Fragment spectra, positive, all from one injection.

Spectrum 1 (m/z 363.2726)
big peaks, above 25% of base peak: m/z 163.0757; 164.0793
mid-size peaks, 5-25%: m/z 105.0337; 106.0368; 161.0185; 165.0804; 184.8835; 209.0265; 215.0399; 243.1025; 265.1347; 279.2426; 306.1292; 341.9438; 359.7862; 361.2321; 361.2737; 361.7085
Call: Ion formula probably C19H39O6+. Another ion of the same compound would help confirm this. Much of the strong signal is not assigned to this ion. Elutes at 6.4 min.

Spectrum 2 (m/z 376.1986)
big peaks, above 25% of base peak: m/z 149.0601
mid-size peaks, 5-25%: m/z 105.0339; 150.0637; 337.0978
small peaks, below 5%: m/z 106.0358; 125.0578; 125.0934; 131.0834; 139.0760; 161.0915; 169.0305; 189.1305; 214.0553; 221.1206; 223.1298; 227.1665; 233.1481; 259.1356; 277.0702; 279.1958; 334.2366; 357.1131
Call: C17H30NO8+; most likely C17H26O8 as [M+NH4]+. No structure assigned. Class: Benzene and substituted derivatives. Elutes at 5.4 min.
Peak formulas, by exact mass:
149.0601: C9H9O2+
105.0339: C7H5O+
Possible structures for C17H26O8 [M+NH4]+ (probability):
O=C(OCCOCCOCCOCCOCCOO)c1ccccc1 (in silico) (11%)
not listed (89%)

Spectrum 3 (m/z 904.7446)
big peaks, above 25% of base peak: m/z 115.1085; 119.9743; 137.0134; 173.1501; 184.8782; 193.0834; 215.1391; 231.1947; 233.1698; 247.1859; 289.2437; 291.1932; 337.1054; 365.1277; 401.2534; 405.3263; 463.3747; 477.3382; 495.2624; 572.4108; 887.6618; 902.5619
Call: Ion formula probably C58H98NO6+. A better scan would help confirm this. Elutes at 7.9 min.

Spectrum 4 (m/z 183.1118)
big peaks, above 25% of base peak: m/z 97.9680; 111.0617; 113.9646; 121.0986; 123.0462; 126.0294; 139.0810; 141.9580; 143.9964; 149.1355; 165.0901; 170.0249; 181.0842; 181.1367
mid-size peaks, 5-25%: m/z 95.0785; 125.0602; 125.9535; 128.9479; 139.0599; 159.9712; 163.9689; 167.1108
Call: Ion formula probably C9H15N2O2+. May be an in-source fragment. Elutes at 1.4 min.

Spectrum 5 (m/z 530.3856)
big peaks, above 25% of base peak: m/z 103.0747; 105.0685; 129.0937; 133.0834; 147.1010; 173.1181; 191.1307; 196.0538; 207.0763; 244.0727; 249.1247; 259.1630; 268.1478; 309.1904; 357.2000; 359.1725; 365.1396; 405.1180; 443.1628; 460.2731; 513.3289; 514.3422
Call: Ion formula probably C32H52NO5+. Elutes at 3.7 min.

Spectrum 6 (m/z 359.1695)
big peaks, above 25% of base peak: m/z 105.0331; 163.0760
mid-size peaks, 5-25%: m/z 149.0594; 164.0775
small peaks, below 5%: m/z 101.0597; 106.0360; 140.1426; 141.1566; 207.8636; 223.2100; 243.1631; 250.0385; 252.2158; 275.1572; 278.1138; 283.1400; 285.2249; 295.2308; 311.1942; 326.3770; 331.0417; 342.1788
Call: Ion formula probably C17H27O8+. Another ion of the same compound would help confirm this. Elutes at 5.4 min.
Peak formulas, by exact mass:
163.0760: C10H11O2+
149.0594: C9H9O2+
105.0331: C7H5O+

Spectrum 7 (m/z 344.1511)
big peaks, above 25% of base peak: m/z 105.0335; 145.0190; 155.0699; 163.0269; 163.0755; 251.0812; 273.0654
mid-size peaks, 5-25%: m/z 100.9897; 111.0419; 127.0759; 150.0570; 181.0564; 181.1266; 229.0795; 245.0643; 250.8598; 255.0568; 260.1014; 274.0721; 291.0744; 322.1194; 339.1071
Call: C19H22NO5+; most likely C19H21NO5 as [M+H]+. No structure assigned. A better scan would help confirm this. Elutes at 4.8 min.
Peak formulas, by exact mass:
274.0721: C14H12NO5+ (C5H10 lost)
163.0755: C10H11O2+
155.0699: C8H11O3+
127.0759: C7H11O2+
111.0419: C6H7O2+
105.0335: C7H5O+

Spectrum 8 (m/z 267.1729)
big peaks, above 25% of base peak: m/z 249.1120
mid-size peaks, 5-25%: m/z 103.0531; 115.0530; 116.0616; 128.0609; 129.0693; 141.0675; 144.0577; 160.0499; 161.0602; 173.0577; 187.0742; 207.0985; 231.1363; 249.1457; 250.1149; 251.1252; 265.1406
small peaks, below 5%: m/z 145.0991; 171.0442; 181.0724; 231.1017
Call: Likely calcium adduct ion: CaC13H27N2O+. Elutes at 2.7 min.

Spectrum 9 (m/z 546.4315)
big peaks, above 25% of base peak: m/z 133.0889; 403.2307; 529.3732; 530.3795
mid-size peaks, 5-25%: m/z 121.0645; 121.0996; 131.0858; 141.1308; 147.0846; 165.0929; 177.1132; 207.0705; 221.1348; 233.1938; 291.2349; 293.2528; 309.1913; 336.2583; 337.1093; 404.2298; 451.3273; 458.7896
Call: Ion formula probably C30H60NO7+. A better scan would help confirm this. Much of the strong signal is not assigned to this ion. Elutes at 6.5 min.

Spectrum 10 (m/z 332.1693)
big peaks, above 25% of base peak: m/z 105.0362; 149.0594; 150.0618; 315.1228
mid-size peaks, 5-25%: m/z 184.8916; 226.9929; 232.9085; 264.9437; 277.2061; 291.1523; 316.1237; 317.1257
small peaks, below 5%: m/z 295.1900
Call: Ion formula probably C15H26NO7+. The call may need more than this one scan. Elutes at 8.7 min.
Peak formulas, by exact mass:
149.0594: C9H9O2+

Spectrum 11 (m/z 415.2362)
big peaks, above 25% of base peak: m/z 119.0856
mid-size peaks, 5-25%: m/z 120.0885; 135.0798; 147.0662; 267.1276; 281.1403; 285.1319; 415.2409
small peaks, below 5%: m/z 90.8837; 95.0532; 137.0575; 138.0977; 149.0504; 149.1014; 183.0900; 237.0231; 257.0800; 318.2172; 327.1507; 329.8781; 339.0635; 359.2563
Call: Ion formula probably C27H31N2O2+. A better scan would help confirm this. Elutes at 5.0 min.
Peak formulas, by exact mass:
327.1507: C22H19N2O+ (C5H12O lost)
318.2172: C23H28N+ (C4H3NO2 lost)
183.0900: C12H11N2+
137.0575: C8H9O2+
135.0798: C9H11O+
119.0856: C9H11+

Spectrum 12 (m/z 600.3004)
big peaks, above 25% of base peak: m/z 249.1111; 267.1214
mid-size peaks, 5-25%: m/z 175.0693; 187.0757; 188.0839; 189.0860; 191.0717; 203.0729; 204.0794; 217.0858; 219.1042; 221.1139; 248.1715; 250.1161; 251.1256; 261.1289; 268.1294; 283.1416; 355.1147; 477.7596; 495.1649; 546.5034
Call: Ion formula probably C29H46NO12+. A better scan would help confirm this. Elutes at 2.7 min.
Peak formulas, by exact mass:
267.1214: C14H19O5+
251.1256: C14H19O4+
249.1111: C14H17O4+
221.1139: C13H17O3+
217.0858: C13H13O3+
204.0794: C15H10N+
187.0757: C12H11O2+

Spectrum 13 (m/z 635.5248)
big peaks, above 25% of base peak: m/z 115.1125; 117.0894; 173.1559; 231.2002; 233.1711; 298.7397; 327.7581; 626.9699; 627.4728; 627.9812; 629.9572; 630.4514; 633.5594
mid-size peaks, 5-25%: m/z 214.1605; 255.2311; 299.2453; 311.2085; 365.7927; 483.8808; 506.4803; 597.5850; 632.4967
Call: Ion formula probably C39H71O6+. A better scan would help confirm this. Elutes at 9.1 min.

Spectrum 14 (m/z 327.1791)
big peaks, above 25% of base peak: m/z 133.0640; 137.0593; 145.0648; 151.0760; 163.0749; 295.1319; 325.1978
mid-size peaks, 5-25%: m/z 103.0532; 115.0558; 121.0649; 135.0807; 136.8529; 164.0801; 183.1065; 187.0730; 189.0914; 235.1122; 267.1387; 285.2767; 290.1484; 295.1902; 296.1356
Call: Ion formula probably C17H27O6+. The call may need more than this one scan. Elutes at 3.2 min.
Peak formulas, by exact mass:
163.0749: C10H11O2+
151.0760: C9H11O2+
145.0648: C10H9O+
137.0593: C8H9O2+
135.0807: C9H11O+
133.0640: C9H9O+
121.0649: C8H9O+
103.0532: C8H7+

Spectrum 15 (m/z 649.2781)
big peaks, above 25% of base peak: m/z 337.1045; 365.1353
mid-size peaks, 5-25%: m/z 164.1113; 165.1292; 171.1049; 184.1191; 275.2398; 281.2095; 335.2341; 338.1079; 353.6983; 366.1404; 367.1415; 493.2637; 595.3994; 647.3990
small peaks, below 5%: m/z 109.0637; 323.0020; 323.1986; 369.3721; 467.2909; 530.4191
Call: Ion formula probably C40H41O8+. Another ion of the same compound would help confirm this. Elutes at 5.8 min.
Peak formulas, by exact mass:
365.1353: C22H21O5+
337.1045: C20H17O5+
335.2341: C24H31O+
323.1986: C22H27O2+
281.2095: C17H29O3+
109.0637: C7H9O+

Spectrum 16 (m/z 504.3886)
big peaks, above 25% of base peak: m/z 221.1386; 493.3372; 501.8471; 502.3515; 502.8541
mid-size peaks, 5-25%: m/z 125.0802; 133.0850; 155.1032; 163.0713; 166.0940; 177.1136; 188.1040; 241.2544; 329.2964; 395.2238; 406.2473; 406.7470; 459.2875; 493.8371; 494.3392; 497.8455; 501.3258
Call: Ion formula probably C25H55NNaO7+. Another ion of the same compound would help confirm this. Much of the strong signal is not assigned to this ion. Elutes at 7.1 min.

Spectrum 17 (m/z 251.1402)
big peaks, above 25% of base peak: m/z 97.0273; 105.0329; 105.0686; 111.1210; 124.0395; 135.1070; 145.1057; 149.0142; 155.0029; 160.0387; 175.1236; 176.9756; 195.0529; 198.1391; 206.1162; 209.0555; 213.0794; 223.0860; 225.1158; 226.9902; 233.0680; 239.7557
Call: Ion formula probably C13H19N2O3+. A better scan would help confirm this. Elutes at 2.2 min.

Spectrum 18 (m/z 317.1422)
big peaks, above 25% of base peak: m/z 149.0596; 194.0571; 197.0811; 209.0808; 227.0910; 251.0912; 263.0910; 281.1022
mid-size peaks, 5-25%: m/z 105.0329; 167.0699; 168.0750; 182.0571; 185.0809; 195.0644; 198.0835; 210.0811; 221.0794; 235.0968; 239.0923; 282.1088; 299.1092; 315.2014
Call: Likely calcium adduct ion: CaC15H26O3Na+. Elutes at 2.3 min.

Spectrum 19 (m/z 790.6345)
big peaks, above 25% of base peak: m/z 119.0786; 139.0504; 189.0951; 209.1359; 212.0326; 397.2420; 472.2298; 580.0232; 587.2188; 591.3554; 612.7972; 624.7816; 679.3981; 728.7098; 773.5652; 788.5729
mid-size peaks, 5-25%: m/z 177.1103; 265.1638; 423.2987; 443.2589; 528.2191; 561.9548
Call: Ion formula probably C44H89NO8P+. A better scan would help confirm this. Elutes at 6.5 min.

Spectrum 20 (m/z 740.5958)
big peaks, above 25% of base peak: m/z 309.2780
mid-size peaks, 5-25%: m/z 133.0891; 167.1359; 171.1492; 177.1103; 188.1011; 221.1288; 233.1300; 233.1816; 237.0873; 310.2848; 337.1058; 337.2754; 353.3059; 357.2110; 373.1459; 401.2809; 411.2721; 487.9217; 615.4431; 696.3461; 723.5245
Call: Ion formula probably C43H83NO6P+. Another ion of the same compound would help confirm this. Elutes at 7.7 min.
Peak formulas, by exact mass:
309.2780: C20H37O2+

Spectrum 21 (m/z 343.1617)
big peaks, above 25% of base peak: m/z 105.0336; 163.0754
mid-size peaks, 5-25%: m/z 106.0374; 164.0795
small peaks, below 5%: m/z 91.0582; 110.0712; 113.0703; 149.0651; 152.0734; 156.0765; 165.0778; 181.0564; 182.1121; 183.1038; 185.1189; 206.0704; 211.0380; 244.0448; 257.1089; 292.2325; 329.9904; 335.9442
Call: Ion formula probably C19H23N2O4+. A better scan would help confirm this. Elutes at 1.6 min.
Peak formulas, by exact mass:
257.1089: C18H13N2+ (CH10O4 lost)
163.0754: C10H11O2+
105.0336: C7H5O+

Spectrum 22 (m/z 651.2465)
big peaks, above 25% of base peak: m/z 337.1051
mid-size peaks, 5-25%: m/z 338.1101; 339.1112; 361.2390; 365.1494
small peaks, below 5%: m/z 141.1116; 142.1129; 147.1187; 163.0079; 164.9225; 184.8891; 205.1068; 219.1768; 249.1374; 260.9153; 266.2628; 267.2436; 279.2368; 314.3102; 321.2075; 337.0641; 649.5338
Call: Ion formula probably C32H46Cl2NaO8+. Another ion of the same compound would help confirm this. Elutes at 9.3 min.

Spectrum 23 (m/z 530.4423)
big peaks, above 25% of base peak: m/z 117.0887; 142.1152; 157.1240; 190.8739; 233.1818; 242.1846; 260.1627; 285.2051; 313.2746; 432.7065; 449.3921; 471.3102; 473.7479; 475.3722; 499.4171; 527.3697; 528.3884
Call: Ion formula probably C30H60NO6+. Elutes at 8.0 min.

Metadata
Species: Homo sapiens
Acquired on: maXis
Material: skin swab
Title: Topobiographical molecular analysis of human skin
